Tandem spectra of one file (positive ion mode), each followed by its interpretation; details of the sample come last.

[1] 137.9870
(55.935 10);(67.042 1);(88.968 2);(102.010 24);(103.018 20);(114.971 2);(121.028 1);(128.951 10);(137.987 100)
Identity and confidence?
Probably not a sample metabolite as such: iron adduct ion, FeC4H6N2+. RT 454 s.

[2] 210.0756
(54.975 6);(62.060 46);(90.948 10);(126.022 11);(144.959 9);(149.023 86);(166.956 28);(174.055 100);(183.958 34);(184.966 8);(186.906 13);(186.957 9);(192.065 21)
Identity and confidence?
Ion C10H12NO4+, likely [M+H]+ of C10H11NO4; structure open. This scan alone may not settle the call. RT 475 s.
Chance of each structure for C10H11NO4 [M+H]+: 2-(2-aminoethoxycarbonyl)benzoic acid, NCCOC(=O)c1ccccc1C(=O)O (0.19); 2-(2-hydroxyethylcarbamoyl)benzoic acid, O=C(O)c1ccccc1C(=O)NCCO (0.19); not listed (0.62)
Annotated peaks: 192.065 = C10H10NO3+ (H2O lost); 174.055 = C10H8NO2+ (2 H2O lost); 149.023 = C8H5O3+ (C2H7NO lost); 62.060 = C2H8NO+ (C8H4O3 lost)

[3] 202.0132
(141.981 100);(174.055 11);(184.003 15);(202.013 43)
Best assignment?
Probably not a sample metabolite as such: calcium adduct ion, CaC4H8N3O4+. RT 455 s.

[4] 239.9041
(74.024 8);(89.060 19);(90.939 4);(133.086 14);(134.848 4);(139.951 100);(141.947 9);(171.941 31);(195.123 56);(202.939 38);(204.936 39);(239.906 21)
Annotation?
Reads as inorganic or metal-containing ion. RT 464 s.

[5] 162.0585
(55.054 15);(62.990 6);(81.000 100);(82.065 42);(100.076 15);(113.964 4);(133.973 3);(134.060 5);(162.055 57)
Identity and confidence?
Tentative formulas, best first: C6H12NO2S+ 0.68. Assuming C6H12NO2S+: fragments: 100.076 C5H10NO+, 82.065 C5H8N+, 81.000 CH5O2S+, 62.990 CH3OS+, 55.054 C4H7+. RT 465 s.

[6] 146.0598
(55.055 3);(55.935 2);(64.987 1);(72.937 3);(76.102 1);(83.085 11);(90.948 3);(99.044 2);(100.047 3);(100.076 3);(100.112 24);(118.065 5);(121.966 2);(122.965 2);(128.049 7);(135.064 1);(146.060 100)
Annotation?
Tentative composition C9H8NO+. RT 476 s.

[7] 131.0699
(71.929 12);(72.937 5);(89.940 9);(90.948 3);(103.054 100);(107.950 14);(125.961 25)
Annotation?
Reads as inorganic or metal-containing ion. RT 454 s.

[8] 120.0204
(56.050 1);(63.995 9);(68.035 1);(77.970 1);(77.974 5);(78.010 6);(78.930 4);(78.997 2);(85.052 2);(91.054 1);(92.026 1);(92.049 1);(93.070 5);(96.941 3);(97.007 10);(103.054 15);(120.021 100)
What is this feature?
Neutral losses: C2H2O to 78.010, C3H6 to 77.974. RT 483 s.

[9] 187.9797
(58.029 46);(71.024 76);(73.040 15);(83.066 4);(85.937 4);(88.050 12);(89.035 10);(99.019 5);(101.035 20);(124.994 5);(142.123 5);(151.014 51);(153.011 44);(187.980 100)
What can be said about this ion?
Not annotated. RT 454 s.

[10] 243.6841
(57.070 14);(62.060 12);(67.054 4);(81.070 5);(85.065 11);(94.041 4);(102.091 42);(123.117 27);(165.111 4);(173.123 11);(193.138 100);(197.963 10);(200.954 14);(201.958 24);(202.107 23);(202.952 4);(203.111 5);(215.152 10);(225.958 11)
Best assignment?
Unassigned. RT 461 s.

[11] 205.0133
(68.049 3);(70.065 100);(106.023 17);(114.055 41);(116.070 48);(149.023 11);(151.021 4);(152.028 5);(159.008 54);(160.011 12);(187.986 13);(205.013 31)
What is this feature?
Neutral losses: NH3 to 187.986, CH2O2 to 159.008. RT 452 s.

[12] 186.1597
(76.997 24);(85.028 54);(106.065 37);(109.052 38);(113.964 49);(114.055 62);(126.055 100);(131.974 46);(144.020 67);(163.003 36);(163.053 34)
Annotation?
No confident match or formula. RT 474 s.

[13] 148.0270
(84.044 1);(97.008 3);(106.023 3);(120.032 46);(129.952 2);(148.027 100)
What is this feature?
Ion C4H7ClN3O+, likely [M+H]+ of C4H6ClN3O; structure open. RT 459 s.
Chance of each structure for C4H6ClN3O [M+H]+: 2-chloroimino-1-methylimidazolidin-4-one, CN1CC(=O)NC1=NCl (0.21); 3-chloro-2-imino-1-methylimidazolidin-4-one, CN1CC(=O)N(Cl)C1=N (0.07); CN1CC(=O)NN=C1Cl (in silico) (0.07); not listed (0.65)
Annotated peaks: 148.027 = precursor; 120.032 = C3H7ClN3+ (CO lost)

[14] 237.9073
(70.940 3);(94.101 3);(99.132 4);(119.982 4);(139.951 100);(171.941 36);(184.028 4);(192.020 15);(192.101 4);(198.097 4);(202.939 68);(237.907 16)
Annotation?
Reads as inorganic or metal-containing ion. RT 463 s.

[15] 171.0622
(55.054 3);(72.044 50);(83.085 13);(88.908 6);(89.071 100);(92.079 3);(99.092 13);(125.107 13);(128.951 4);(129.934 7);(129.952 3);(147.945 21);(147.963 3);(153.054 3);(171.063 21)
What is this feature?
Tentative composition C6H12NaO4+. RT 475 s.

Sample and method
Source: Homo sapiens
Sample metadata: material: serum; method: LC-MS/MS positive, data-dependent MS2 setting IE2
Project: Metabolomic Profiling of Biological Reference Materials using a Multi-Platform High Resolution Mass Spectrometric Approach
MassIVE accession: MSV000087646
